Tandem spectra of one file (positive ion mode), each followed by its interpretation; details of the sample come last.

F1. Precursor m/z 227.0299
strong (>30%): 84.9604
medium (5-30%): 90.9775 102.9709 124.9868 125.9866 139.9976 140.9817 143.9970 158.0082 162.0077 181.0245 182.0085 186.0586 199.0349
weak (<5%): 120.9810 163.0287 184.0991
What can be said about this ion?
Likely calcium adduct ion: CaC2H11N4O6+. Confidence 0.54. Observed at 0.9 min.

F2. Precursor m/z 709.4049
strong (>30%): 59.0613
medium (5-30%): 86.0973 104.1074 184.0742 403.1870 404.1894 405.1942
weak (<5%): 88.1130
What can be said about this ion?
Small ions: 104.1074 C5H14NO+, 86.0973 C5H12N+, 59.0613 C2H7N2+. Formula: undetermined. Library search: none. Observed at 1.9 min.

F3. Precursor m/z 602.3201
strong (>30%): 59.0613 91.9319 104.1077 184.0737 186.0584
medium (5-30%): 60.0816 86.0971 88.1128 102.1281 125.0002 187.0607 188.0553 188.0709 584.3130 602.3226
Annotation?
Neutral losses: H2O to 584.3130. Small ions: 104.1077 C5H14NO+, 102.1281 C6H16N+, 88.1128 C5H14N+, 86.0971 C5H12N+, 60.0816 C3H10N+, 59.0613 C2H7N2+. Possible markers: 104.1077 (choline). Formula: undetermined. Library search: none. Observed at 2.0 min.

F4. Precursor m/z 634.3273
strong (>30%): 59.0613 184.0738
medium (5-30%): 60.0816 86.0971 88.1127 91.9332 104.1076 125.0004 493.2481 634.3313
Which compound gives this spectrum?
Small ions: 104.1076 C5H14NO+, 88.1127 C5H14N+, 86.0971 C5H12N+, 60.0816 C3H10N+, 59.0613 C2H7N2+. Possible markers: 104.1076 (choline). Formula: undetermined. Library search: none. Observed at 2.5 min.

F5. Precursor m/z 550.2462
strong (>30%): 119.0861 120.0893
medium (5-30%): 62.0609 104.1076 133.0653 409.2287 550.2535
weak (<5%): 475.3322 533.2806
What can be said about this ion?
Neutral losses: C2H8NO4P to 409.2287. Small ions: 119.0861 C9H11+, 104.1076 C5H14NO+, 62.0609 C2H8NO+. Formula: undetermined. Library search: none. Observed at 3.9 min.

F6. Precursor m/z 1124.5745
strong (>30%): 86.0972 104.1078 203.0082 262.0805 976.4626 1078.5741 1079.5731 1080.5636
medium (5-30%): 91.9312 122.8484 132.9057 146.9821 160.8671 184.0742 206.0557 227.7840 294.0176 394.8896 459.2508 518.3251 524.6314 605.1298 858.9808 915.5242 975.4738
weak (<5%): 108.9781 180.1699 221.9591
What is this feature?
Neutral losses: CH2O2 to 1078.5741. Small ions: 104.1078 C5H14NO+, 86.0972 C5H12N+. Possible markers: 104.1078 (choline). Formula: undetermined. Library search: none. Observed at 3.9 min.

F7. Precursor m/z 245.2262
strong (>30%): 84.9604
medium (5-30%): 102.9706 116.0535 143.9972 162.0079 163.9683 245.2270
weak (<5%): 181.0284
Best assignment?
Tentative composition C18H29+. A better scan would help confirm this. Some main peaks are unassigned, so the spectrum may be mixed. Observed at 4.3 min.

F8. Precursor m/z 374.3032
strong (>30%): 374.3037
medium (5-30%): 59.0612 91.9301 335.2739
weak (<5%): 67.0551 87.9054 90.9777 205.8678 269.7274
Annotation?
Small ions: 67.0551 C5H7+, 59.0612 C2H7N2+. Formula: undetermined. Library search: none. Observed at 4.3 min.

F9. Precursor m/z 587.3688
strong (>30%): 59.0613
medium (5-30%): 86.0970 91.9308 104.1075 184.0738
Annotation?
Small ions: 104.1075 C5H14NO+, 86.0970 C5H12N+, 59.0613 C2H7N2+. Formula candidates: C33H51N2O7+ (score 0.10, explains 77%). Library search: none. Observed at 4.4 min.

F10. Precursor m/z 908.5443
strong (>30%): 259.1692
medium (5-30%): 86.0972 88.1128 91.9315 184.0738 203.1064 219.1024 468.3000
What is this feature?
Small ions: 88.1128 C5H14N+, 86.0972 C5H12N+. Formula: undetermined. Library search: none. Observed at 4.5 min.

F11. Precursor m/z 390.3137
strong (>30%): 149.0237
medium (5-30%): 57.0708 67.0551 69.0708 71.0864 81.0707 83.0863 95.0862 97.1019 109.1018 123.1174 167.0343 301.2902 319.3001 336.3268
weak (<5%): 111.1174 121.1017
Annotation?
Small ions: 123.1174 C9H15+, 109.1018 C8H13+, 97.1019 C7H13+, 95.0862 C7H11+, 83.0863 C6H11+, 81.0707 C6H9+, 71.0864 C5H11+, 69.0708 C5H9+, 67.0551 C5H7+, 57.0708 C4H9+. Formula candidates: C21H45NO3P+ (score 0.48, explains 82%). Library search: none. Observed at 4.5 min.

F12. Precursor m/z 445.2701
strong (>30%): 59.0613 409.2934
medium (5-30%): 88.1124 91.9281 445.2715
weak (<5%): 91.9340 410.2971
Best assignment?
Tentative composition C22H43ClNaO5+. Some main peaks are unassigned, so the spectrum may be mixed. Observed at 4.6 min.

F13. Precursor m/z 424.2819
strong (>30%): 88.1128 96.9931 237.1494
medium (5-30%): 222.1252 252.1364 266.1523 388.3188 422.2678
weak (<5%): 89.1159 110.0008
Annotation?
Small ions: 88.1128 C5H14N+. Formula candidates: C20H43NO6P+ (score 0.46, explains 82%); C22H38N3O5+ (score 0.08, explains 85%). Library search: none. Observed at 5.2 min.

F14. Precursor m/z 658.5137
strong (>30%): 59.0613 89.0604 [C4H9O2+] 133.0863 [C6H13O3+]
medium (5-30%): 69.0582 70.0286 71.0672 73.0292 [C3H5O2+] 94.0512 97.9906 177.1126 [C8H17O4+] 201.8640 459.2800 [C20H43O11+]
Annotation?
Tentative composition C33H72NO11+. Likely class: Organooxygen compounds. Confidence 0.72. Observed at 5.8 min.
Possible structures for C33H68O11 [M+NH4]+ (probability): C13-Alcohol-10-ethoxylate, CCCCCCCCCCCCCOCCOCCOCCOCCOCCOCCOCCOCCOCCOCCO: 0.22 | CCCCCCCCCCCC(C)OCCOCCOCCOCCOCCOCCOCCOCCOCCOCCO: 0.16 | something else: 0.62

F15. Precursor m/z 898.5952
strong (>30%): 184.0738
medium (5-30%): 86.0972 [C5H12N+] 91.9320 125.0000 [C2H6O4P+]
Annotation?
Likely the lipid PC 44:10;O (C52H84NO9P, [M+H]+). Confidence 0.83. Observed at 6.0 min.

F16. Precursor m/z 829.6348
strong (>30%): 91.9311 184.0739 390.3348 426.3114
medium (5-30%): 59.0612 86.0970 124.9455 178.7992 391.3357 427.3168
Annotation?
Small ions: 86.0970 C5H12N+, 59.0612 C2H7N2+. Formula: undetermined. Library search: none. Observed at 6.2 min.

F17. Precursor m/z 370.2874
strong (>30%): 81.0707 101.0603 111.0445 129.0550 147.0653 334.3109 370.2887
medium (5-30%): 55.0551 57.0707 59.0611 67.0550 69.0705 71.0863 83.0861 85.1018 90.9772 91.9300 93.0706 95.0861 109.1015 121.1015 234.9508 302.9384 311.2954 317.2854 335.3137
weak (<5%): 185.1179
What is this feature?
Neutral losses: HCl to 334.3109. Small ions: 121.1015 C9H13+, 109.1015 C8H13+, 95.0861 C7H11+, 93.0706 C7H9+, 85.1018 C6H13+, 83.0861 C6H11+, 81.0707 C6H9+, 71.0863 C5H11+, 69.0705 C5H9+, 67.0550 C5H7+, 59.0611 C2H7N2+, 57.0707 C4H9+, 55.0551 C4H7+. Formula: undetermined. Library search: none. Observed at 6.8 min.

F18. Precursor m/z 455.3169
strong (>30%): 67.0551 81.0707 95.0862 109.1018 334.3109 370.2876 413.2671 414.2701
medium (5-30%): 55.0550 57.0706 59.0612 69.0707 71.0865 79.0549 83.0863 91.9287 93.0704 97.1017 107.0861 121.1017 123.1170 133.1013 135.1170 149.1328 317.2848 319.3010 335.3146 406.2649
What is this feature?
Small ions: 149.1328 C11H17+, 135.1170 C10H15+, 133.1013 C10H13+, 123.1170 C9H15+, 121.1017 C9H13+, 109.1018 C8H13+, 107.0861 C8H11+, 97.1017 C7H13+, 95.0862 C7H11+, 93.0704 C7H9+, 83.0863 C6H11+, 81.0707 C6H9+, 79.0549 C6H7+, 71.0865 C5H11+, 69.0707 C5H9+, 67.0551 C5H7+, 59.0612 C2H7N2+, 57.0706 C4H9+, 55.0550 C4H7+. Formula: undetermined. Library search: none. Observed at 6.8 min.

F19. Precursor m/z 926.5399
strong (>30%): 184.0737
medium (5-30%): 86.0971 [C5H12N+] 125.0003 185.0770 926.5353 [C50H82KNO10P+ precursor]
What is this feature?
Tentative composition C50H82KNO10P+. Confidence 0.50. Observed at 7.0 min.

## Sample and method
Organism: Homo sapiens
MS platform: Q-Exactive
Preparation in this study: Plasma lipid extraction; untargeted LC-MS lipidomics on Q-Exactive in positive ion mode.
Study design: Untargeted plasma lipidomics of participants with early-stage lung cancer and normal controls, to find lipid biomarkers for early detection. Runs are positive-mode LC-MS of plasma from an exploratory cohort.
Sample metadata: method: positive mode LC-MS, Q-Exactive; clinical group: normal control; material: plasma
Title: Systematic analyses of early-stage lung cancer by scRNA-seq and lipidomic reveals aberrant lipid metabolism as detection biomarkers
